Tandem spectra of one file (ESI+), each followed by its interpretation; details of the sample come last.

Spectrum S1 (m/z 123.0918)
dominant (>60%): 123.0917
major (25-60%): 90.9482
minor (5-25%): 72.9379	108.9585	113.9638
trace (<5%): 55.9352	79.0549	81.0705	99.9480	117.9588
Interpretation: Tentative composition C7H11N2+. This spectrum alone may not be enough to confirm it. Observed at 1217 s.

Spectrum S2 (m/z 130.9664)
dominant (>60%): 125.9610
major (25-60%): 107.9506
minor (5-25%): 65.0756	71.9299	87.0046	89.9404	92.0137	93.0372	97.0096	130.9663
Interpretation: Likely inorganic or metal-containing ion. Observed at 1194 s.

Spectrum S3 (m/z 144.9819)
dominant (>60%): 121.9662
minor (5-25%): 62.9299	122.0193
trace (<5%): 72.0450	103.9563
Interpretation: Likely inorganic or metal-containing ion. Observed at 1221 s.

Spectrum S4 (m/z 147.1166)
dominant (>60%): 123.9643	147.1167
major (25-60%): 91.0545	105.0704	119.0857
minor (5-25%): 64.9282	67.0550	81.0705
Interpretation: The ion is C11H15+. May be an in-source fragment. Observed at 1191 s.
Fragment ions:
  147.1167: C11H15+ precursor
  119.0857: C9H11+
  105.0704: C8H9+
  91.0545: C7H7+
  81.0705: C6H9+
  67.0550: C5H7+

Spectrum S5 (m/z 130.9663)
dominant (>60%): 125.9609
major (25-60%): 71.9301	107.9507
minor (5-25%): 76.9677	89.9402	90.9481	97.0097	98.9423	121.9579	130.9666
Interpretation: Likely inorganic or metal-containing ion. Observed at 1236 s.

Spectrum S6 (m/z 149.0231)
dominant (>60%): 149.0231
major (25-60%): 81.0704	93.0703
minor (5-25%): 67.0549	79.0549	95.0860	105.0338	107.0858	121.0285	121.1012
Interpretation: The ion is C8H5O3+. A better scan would help confirm this. Observed at 1177 s.

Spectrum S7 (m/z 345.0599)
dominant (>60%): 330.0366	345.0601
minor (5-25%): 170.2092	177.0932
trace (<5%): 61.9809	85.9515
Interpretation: Tentative composition C17H13O8+. Observed at 1243 s.

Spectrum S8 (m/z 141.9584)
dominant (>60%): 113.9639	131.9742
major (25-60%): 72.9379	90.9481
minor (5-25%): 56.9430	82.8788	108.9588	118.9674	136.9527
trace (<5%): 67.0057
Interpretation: Likely inorganic or metal-containing ion. Observed at 1235 s.

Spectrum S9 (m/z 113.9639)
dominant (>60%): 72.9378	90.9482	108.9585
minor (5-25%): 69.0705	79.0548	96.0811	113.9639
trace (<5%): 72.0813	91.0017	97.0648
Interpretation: Reads as iron adduct ion (FeC2H4NO+). Observed at 1214 s.

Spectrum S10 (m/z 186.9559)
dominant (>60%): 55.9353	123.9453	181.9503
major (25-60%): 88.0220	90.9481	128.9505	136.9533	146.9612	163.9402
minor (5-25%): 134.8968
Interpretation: Likely inorganic or metal-containing ion. Observed at 1247 s.

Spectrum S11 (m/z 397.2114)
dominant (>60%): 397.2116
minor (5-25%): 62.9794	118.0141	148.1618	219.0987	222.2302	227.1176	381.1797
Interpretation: Tentative composition C23H29N2O4+. A better scan would help confirm this. Observed at 1245 s.

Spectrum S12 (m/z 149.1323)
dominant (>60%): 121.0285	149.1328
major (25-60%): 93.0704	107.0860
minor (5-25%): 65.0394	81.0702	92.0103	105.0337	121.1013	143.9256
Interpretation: The ion is C11H17+. Observed at 1244 s.
Fragment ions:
  149.1328: C11H17+ precursor
  121.1013: C9H13+
  107.0860: C8H11+
  93.0704: C7H9+
  81.0702: C6H9+
  65.0394: C5H5+

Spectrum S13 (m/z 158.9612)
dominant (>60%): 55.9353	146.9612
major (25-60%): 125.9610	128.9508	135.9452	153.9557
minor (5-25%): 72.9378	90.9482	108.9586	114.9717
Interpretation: Likely inorganic or metal-containing ion. Observed at 1238 s.

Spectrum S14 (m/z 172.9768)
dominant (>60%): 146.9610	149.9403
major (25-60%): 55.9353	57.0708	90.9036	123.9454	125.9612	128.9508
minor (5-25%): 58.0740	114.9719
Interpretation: Likely inorganic or metal-containing ion. Observed at 1208 s.

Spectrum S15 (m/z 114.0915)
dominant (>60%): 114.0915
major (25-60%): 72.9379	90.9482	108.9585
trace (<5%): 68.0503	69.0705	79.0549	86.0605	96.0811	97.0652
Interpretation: Tentative composition C6H12NO+. Much of the strong signal is not assigned to this ion. Observed at 1225 s.

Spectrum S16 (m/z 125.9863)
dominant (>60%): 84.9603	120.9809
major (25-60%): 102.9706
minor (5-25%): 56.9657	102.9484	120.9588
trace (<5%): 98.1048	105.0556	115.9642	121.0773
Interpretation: Likely inorganic or metal-containing ion. Observed at 1193 s.

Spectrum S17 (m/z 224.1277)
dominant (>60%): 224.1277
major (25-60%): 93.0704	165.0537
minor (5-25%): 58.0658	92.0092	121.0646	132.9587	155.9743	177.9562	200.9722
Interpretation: Tentative composition C12H18NO3+. Observed at 1185 s.

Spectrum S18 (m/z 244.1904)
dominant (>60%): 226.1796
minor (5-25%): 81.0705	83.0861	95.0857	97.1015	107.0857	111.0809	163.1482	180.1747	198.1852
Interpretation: Likely formula C13H25NO3 ([M+H]+, ion C13H26NO3+). Observed at 1177 s.

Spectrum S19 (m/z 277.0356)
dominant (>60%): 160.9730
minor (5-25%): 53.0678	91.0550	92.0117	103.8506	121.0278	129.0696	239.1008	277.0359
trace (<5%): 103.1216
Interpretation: Likely inorganic or metal-containing ion. Observed at 1208 s.

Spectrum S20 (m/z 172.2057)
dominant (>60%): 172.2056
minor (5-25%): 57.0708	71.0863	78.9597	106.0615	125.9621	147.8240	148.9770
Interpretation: The ion is C11H26N+. Observed at 1199 s.

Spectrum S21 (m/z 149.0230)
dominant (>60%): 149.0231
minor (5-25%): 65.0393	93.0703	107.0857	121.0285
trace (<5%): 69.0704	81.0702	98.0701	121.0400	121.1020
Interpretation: The ion is C8H5O3+. Observed at 1245 s.

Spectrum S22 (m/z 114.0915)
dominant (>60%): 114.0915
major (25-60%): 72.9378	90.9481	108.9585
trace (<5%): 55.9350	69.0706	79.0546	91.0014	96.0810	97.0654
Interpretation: Tentative composition C6H12NO+. Much of the strong signal is not assigned to this ion. Observed at 1203 s.

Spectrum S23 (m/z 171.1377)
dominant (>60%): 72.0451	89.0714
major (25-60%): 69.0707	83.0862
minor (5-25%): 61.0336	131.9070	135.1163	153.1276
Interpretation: Likely formula C10H18O2 ([M+H]+, ion C10H19O2+). Observed at 1251 s.

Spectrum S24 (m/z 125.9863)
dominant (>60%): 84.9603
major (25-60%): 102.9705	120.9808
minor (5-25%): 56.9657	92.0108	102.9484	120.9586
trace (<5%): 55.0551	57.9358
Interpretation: Likely inorganic or metal-containing ion. Observed at 1232 s.

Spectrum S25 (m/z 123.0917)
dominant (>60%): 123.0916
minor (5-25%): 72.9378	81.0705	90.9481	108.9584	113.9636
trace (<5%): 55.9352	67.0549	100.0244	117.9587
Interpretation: Tentative composition C7H11N2+. This spectrum alone may not be enough to confirm it. Observed at 1183 s.

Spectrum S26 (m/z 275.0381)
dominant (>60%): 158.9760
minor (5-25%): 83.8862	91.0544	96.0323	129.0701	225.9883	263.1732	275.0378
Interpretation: Tentative composition C16H13Cl2+. Observed at 1205 s.
Fragment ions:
  275.0378: C16H13Cl2+ precursor
  158.9760: C7H5Cl2+
  129.0701: C10H9+
  91.0544: C7H7+

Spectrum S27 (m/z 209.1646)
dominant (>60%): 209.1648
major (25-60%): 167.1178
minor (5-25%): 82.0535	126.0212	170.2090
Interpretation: Likely formula C12H20N2O ([M+H]+, ion C12H21N2O+). Observed at 1207 s.
Fragment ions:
  209.1648: C12H21N2O+ precursor
  167.1178: C9H15N2O+

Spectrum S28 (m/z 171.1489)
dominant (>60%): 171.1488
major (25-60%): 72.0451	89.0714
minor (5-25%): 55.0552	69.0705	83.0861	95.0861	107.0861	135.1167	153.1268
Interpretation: Tentatively 3-Cyclohexyl-1,1-dimethylurea, CN(C)C(=O)NC1CCCCC1 (C9H18N2O, [M+H]+). Observed at 1173 s.
Chance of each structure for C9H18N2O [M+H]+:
  3-Cyclohexyl-1,1-dimethylurea, CN(C)C(=O)NC1CCCCC1 0.60
  other 0.40
Fragment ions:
  171.1488: C9H19N2O+ precursor
  107.0861: C8H11+
  95.0861: C7H11+
  89.0714: C3H9N2O+
  83.0861: C6H11+
  72.0451: C3H6NO+
  69.0705: C5H9+
  55.0552: C4H7+

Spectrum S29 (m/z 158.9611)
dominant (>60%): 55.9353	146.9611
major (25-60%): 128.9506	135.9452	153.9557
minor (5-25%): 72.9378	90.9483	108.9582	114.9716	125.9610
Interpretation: Likely inorganic or metal-containing ion. Observed at 1193 s.

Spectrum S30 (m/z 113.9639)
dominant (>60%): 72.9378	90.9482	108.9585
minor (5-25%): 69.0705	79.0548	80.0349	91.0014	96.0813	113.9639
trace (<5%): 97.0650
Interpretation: Reads as iron adduct ion (FeC2H4NO+). Observed at 1237 s.

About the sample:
Mass spectrometer: Q Exactive
Material: sewage sludge
Method: iterative inclusion list acquisition
Dataset: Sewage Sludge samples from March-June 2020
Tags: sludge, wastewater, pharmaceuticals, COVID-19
